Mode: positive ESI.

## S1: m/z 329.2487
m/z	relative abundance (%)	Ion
110.0986	11.9
121.0650	100.0	C8H9O+
122.0676	15.1
135.0799	18.5	C9H11O+ (C13H22O lost)
135.1163	24.4	C10H15+ (C12H18O2 lost)
147.0802	21.0	C10H11O+ (C12H22O lost)
149.1321	13.0	C11H17+ (C11H16O2 lost)
161.0992	16.4
173.0965	29.2	C12H13O+ (C10H20O lost)
177.1649	37.7
201.1243	16.4
269.1823	11.9
311.2383	53.9
329.2491	31.7	precursor
ID: Likely formula C22H32O2 ([M+H]+, ion C22H33O2+). This scan alone may not settle the call. Observed at 5.3 min.
Chance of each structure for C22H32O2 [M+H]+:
  CC(CO)C1CCC2C3CCC4=CC(=O)C=CC4(C)C3CCC12C (27%)
  CCC1(C)CC(O)C2(C)CCC3c4ccc(OC)cc4CCC3C12 (7%)
  CCCCC12CCC3c4ccc(OC)cc4CCC3C1CCC2O (7%)
  not listed (59%)

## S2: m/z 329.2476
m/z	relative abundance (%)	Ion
121.0638	100.0	C8H9O+
122.0684	35.3
135.0780	11.6
135.1190	15.3
137.1331	11.1
147.0796	19.5	C10H11O+ (C12H22O lost)
147.1165	11.6	C11H15+ (C11H18O2 lost)
149.0971	15.8
161.0945	13.2
174.0975	11.1
177.1637	18.5	C13H21+ (C9H12O2 lost)
311.2361	35.3	C22H31O+ (H2O lost)
312.2382	16.6
329.2468	26.9	precursor
ID: Likely formula C22H32O2 ([M+H]+, ion C22H33O2+). Observed at 5.3 min.
Chance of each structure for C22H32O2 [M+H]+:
  CC(CO)C1CCC2C3CCC4=CC(=O)C=CC4(C)C3CCC12C (20%)
  Promestriene, CCCOc1ccc2c(c1)CCC1C2CCC2(C)C(OC)CCC12 (6%)
  COc1ccc2c(c1)CC(C)C1C2CCC2(C)C(C(C)O)CCC12 (4%)
  not listed (70%)

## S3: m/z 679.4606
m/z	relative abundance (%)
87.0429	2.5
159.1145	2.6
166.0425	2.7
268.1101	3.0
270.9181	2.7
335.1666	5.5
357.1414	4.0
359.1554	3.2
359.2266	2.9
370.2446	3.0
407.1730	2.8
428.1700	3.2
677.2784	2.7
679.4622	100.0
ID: Composition C33H68NaO12+; not identified further. This ion alone may not settle the call. Observed at 5.3 min.

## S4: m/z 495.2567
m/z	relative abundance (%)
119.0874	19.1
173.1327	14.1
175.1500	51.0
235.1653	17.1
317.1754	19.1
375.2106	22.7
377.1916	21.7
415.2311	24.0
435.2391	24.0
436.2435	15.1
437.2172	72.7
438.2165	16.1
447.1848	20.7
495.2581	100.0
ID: Ion formula probably C24H40NaO9+. This scan alone may not settle the call. Observed at 5.3 min.

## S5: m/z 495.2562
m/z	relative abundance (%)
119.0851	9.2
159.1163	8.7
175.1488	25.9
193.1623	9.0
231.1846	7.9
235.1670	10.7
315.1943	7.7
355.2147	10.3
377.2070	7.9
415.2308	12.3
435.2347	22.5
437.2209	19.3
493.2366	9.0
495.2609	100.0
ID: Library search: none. No confident formula. Neutral losses: C2H4O2 to 435.2347, C6H12O6 to 315.1943. Small ions: 159.1163 C12H15+, 119.0851 C9H11+. Observed at 5.3 min.

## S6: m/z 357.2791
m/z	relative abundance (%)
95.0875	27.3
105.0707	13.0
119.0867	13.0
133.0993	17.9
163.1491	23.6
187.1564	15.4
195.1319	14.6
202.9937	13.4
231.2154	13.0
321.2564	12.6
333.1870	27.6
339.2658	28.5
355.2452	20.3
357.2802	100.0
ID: Ion formula probably C24H37O2+. Observed at 5.3 min.

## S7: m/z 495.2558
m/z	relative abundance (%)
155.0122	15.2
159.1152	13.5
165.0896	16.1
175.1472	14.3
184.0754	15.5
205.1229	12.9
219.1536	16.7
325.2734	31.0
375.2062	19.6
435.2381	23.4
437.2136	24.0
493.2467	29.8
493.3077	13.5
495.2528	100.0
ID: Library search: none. No confident formula. Observed at 5.4 min.

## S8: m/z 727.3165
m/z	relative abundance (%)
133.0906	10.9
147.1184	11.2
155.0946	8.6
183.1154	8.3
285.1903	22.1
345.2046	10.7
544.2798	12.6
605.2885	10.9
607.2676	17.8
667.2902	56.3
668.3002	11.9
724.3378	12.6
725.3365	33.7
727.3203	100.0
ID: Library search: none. No confident formula. Observed at 5.4 min.

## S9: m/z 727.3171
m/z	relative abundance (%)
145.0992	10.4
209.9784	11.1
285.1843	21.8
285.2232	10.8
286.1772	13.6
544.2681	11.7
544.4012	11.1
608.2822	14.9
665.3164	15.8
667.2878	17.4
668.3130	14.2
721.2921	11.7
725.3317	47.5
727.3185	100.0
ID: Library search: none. No confident formula. Observed at 5.4 min.

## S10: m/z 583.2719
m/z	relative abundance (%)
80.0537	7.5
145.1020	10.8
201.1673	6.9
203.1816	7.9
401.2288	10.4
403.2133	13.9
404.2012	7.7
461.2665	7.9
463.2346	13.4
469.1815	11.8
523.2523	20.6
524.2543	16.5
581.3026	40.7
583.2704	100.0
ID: Ion formula probably C27H44NaO12+. This scan alone may not settle the call. Observed at 5.4 min.

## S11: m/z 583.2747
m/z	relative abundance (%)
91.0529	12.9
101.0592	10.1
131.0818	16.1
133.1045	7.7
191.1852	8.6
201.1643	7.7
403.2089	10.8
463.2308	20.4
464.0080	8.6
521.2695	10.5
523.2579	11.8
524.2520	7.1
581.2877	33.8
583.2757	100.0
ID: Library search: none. No confident formula. Neutral losses: C6H12O6 to 403.2089. Observed at 5.5 min.

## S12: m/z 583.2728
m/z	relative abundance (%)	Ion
159.1160	10.8	C12H15+
173.1316	6.1	C13H17+
201.1640	11.5	C15H21+
261.1825	10.0
403.2073	15.5	C21H32NaO6+ (C6H12O6 lost)
404.2064	5.1
461.2481	10.1	C24H38NaO7+ (C3H6O5 lost)
463.2326	6.1	C25H35O8+ (C2H9NaO4 lost)
513.3353	5.3
521.2684	9.7	C26H42NaO9+ (CH2O3 lost)
523.2529	14.1
581.1893	5.8
581.2915	63.3
583.2706	100.0	precursor
ID: Ion formula probably C27H44NaO12+. This scan alone may not settle the call. Observed at 5.5 min.

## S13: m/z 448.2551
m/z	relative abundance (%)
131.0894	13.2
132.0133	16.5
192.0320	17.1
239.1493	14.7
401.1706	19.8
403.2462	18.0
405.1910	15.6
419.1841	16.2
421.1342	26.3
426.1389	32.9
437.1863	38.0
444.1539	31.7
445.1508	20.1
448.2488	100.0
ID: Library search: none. No confident formula. Observed at 5.5 min.

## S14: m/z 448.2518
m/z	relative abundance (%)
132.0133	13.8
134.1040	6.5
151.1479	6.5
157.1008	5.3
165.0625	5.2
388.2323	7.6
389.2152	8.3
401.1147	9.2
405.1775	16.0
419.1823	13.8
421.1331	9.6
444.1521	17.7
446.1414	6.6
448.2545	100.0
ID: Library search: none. No confident formula. Small ions: 157.1008 C12H13+, 151.1479 C11H19+. Observed at 5.5 min.

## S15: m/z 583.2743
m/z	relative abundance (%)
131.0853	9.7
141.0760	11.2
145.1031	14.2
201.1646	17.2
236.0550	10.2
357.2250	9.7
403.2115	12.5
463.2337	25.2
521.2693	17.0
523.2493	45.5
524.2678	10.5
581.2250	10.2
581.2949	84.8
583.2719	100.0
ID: Ion formula probably C27H44NaO12+. This scan alone may not settle the call. Observed at 5.5 min.

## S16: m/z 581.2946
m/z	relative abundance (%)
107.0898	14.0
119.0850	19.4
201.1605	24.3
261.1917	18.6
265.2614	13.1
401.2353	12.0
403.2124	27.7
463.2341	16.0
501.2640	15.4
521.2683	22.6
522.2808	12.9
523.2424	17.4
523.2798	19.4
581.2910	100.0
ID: Ion formula probably C30H45O11+. This scan alone may not settle the call. Observed at 5.5 min.

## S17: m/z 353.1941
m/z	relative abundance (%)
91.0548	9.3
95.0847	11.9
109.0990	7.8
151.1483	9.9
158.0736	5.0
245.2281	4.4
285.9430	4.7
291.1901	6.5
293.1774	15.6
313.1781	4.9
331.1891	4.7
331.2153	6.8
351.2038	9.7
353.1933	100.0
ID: Composition C17H30NaO6+; not identified further. This scan alone may not settle the call. Observed at 5.5 min.

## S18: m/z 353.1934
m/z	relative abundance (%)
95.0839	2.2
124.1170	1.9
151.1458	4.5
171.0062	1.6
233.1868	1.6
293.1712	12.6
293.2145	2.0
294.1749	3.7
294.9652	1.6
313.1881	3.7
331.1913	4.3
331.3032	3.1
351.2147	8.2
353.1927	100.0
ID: Composition C17H30NaO6+; not identified further. Observed at 5.5 min.

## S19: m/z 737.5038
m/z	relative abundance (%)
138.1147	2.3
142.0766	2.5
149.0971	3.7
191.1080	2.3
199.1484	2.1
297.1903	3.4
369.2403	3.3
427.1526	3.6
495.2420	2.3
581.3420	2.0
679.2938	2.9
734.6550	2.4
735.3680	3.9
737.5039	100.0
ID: Composition C36H74NaO13+; not identified further. This ion alone may not settle the call. Observed at 5.5 min.

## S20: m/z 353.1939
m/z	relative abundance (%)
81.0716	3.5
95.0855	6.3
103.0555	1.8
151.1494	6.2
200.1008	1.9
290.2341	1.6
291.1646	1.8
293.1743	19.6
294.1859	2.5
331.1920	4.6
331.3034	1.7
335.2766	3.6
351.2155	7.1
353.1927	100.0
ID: Ion formula probably C17H30NaO6+. Observed at 5.6 min.

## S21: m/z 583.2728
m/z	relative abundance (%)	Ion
91.0553	2.5
95.0854	2.5	C7H11+
173.1320	2.9	C13H17+
199.1714	2.7
201.1642	16.0	C15H21+
343.1884	4.4	C19H28NaO4+
403.2113	3.1
461.2479	2.3	C24H38NaO7+ (C3H6O5 lost)
463.2304	9.5
464.2322	3.9
523.2515	12.8
524.2580	2.3
581.2953	9.1
583.2725	100.0	precursor
ID: Likely formula C27H44O12 ([M+Na]+, ion C27H44NaO12+). Observed at 5.6 min.

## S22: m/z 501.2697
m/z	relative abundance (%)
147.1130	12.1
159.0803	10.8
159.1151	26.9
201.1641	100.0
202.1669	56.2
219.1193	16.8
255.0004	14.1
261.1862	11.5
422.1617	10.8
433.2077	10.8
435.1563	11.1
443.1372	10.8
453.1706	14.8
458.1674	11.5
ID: Ion formula probably C25H41O10+. Some main peaks are unassigned, so the spectrum may be mixed. Observed at 5.6 min.

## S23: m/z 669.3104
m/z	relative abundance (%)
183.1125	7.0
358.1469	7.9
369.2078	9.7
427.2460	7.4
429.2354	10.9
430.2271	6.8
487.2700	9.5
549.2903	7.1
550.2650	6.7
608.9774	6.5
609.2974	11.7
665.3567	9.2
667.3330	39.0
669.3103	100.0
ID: Ion formula probably C31H50NaO14+. This scan alone may not settle the call. Observed at 5.6 min.

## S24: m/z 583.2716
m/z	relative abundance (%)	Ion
131.0849	4.3	C10H11+
133.0992	2.5
145.1002	6.6	C11H13+
161.1318	2.3	C12H17+
201.1629	15.5	C15H21+
343.1879	5.3	C19H28NaO4+
403.2142	3.1	C16H35O11+ (C11H9NaO lost)
463.2378	6.3
464.2342	2.5	C23H37NaO8+•
521.2667	3.2
523.2509	13.9	C25H40NaO10+ (C2H4O2 lost)
524.2500	3.9
581.2888	13.5
583.2739	100.0	precursor
ID: Likely formula C27H44O12 ([M+Na]+, ion C27H44NaO12+). Observed at 5.6 min.

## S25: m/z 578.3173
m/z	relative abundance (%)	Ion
105.0718	22.5
107.0856	27.7	C8H11+
131.0832	16.4
133.1029	14.1
159.1167	28.9	C12H15+
201.1623	100.0	C15H21+
202.1683	27.0
261.1802	19.6
401.2319	25.7	C24H33O5+ (C3H15NO7 lost)
402.2310	16.1	C16H36NO10+ (C11H12O2 lost)
499.2979	14.1
501.2657	68.5	C25H41O10+ (C2H7NO2 lost)
502.2699	29.3
523.2618	18.3	C23H41NO12+•
ID: Ion formula probably C27H48NO12+. Observed at 5.6 min.
Chance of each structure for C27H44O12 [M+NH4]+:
  CC(C)C1CCC(COC2OC(CO)C(O)C(O)C2O)=C2CCC(COC3OC(CO)C(O)C(O)C3O)=CC21 (9%)
  CC1=CCC2C(C)(COC(=O)CC(C)(O)CC(=O)O)CC(O)CC2(C)C1COC1OC(CO)C(O)C(O)C1O (5%)
  CC1=CC2C(=C(COC3OC(CO)C(O)C(O)C3O)CCC2C(C)COC2OC(CO)C(O)C(O)C2O)CC1 (4%)
  not listed (82%)

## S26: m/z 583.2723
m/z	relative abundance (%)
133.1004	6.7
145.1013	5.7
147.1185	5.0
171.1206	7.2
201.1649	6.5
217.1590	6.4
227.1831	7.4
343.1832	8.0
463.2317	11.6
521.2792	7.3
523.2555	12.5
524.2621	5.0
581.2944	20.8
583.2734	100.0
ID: Ion formula probably C27H44NaO12+. This scan alone may not settle the call. Observed at 5.6 min.

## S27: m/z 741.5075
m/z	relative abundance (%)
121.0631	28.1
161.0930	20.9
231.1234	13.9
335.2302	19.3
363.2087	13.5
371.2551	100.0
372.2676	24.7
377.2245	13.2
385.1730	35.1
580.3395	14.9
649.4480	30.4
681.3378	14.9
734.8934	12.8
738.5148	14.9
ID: Ion formula probably C48H69O6+. This scan alone may not settle the call. Observed at 5.7 min.

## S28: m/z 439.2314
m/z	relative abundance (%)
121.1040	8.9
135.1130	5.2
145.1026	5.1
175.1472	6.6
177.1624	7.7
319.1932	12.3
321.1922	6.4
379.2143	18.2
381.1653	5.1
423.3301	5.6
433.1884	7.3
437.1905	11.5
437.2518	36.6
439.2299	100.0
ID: Ion formula probably C21H36NaO8+. This scan alone may not settle the call. Observed at 5.7 min.

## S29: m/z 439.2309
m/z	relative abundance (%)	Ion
95.0829	1.5
97.1009	2.8	C7H13+
107.0853	1.7	C8H11+
121.1021	4.6
135.1131	1.9
173.0924	1.9	C10H14NaO+
177.1618	3.5
178.1679	1.7
319.1855	7.1	C17H28NaO4+ (C4H8O4 lost)
379.2107	10.5	C21H31O6+ (H5NaO2 lost)
380.2115	2.7
437.1936	5.8
437.2503	14.6
439.2302	100.0	precursor
ID: Composition C21H36NaO8+; not identified further. This scan alone may not settle the call. Observed at 5.7 min.

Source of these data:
Organism or sample type: Homo sapiens
MS platform: maXis
Study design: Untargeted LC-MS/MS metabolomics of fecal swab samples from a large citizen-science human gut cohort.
Material: feces
Extract: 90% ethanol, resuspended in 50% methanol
Clinical group: healthy
Study: AmericanGut3K dataset
